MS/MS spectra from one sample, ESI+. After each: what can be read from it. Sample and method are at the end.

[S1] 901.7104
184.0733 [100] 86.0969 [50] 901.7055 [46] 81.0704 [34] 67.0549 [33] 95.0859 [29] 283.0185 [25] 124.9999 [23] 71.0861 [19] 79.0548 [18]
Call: Low-mass fragments fit 95.0859 C7H11+, 86.0969 C5H12N+, 81.0704 C6H9+, 79.0548 C6H7+, 71.0861 C5H11+, 67.0549 C5H7+. It comes off at 5.6 min.

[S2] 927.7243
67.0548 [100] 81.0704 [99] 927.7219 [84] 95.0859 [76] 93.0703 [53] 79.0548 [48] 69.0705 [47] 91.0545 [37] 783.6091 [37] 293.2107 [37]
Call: Low-mass fragments fit 95.0859 C7H11+, 93.0703 C7H9+, 91.0545 C7H7+, 81.0704 C6H9+, 79.0548 C6H7+, 69.0705 C5H9+, 67.0548 C5H7+. It comes off at 5.5 min.

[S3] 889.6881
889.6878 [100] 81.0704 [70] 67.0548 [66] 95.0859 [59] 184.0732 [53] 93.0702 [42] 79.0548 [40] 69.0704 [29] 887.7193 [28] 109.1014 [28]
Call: Low-mass fragments fit 109.1014 C8H13+, 95.0859 C7H11+, 93.0702 C7H9+, 81.0704 C6H9+, 79.0548 C6H7+, 69.0704 C5H9+, 67.0548 C5H7+. It comes off at 5.5 min.

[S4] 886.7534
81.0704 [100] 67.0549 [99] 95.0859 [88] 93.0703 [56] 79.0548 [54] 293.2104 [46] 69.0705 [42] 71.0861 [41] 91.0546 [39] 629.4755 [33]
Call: Low-mass fragments fit 95.0859 C7H11+, 93.0703 C7H9+, 91.0546 C7H7+, 81.0704 C6H9+, 79.0548 C6H7+, 71.0861 C5H11+, 69.0705 C5H9+, 67.0549 C5H7+. It comes off at 5.3 min.

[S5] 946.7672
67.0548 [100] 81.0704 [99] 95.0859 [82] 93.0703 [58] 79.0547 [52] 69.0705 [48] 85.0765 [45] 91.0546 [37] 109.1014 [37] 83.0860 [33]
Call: Low-mass fragments fit 109.1014 C8H13+, 95.0859 C7H11+, 93.0703 C7H9+, 91.0546 C7H7+, 85.0765 C4H9N2+, 83.0860 C6H11+, 81.0704 C6H9+, 79.0547 C6H7+, 69.0705 C5H9+, 67.0548 C5H7+. It comes off at 5.3 min.

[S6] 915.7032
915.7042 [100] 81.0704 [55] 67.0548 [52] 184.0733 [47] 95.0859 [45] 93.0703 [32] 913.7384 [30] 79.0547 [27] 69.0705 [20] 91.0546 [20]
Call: Low-mass fragments fit 95.0859 C7H11+, 93.0703 C7H9+, 91.0546 C7H7+, 81.0704 C6H9+, 79.0547 C6H7+, 69.0705 C5H9+, 67.0548 C5H7+. It comes off at 5.6 min.

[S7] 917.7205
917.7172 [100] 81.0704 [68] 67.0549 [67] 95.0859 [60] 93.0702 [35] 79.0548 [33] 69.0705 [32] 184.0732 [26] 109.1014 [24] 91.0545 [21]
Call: Low-mass fragments fit 109.1014 C8H13+, 95.0859 C7H11+, 93.0702 C7H9+, 91.0545 C7H7+, 81.0704 C6H9+, 79.0548 C6H7+, 69.0705 C5H9+, 67.0549 C5H7+. It comes off at 5.4 min.

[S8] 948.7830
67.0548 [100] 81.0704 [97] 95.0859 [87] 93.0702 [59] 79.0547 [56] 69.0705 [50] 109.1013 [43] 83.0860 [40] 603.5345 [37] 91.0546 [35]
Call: Low-mass fragments fit 109.1013 C8H13+, 95.0859 C7H11+, 93.0702 C7H9+, 91.0546 C7H7+, 83.0860 C6H11+, 81.0704 C6H9+, 79.0547 C6H7+, 69.0705 C5H9+, 67.0548 C5H7+. It comes off at 5.5 min.

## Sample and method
Organism or sample type: Mus musculus
MS platform: Q Exactive
Preparation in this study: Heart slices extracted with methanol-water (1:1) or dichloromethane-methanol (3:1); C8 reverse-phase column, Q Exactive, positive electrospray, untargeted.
Material: heart slices
Method: C8 column, positive mode, Q Exactive
Latitude and longitude as deposited: 35.19 N, 97.44 W
Extract: methanol-water (1:1)
Study: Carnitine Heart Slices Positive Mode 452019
